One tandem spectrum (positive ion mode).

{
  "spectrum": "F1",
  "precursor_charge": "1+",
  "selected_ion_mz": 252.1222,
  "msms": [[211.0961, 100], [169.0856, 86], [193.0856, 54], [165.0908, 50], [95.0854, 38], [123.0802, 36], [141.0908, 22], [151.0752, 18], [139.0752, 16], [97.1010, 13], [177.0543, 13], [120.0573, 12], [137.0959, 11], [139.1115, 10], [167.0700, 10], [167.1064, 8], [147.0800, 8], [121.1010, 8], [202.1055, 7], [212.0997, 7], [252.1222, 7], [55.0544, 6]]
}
Ion formula C13H18NO4+; adduct and structure open. This scan alone may not settle the call. Estimated probability 0.94. tR 141 s.
Annotated peaks: 55.0544 C4H7+; 95.0854 C7H11+; 97.1010 C7H13+; 120.0573 C8H8O+•; 121.1010 C9H13+; 123.0802 C8H11O+; 137.0959 C9H13O+; 139.0752 C8H11O2+; 139.1115 C9H15O+; 141.0908 C8H13O2+; 147.0800 C10H11O+; 151.0752 C9H11O2+; 165.0908 C10H13O2+; 167.0700 C9H11O3+; 167.1064 C10H15O2+; 169.0856 C9H13O3+; 177.0543 C10H9O3+; 193.0856 C11H13O3+; 211.0961 C11H15O4+; 252.1222 precursor

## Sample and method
Source given for the study: Alternaria
Instrument: Q Exactive
Sample: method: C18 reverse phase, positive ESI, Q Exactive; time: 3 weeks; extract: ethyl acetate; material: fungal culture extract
Project: Chemical and Genetic Fungal Diversity
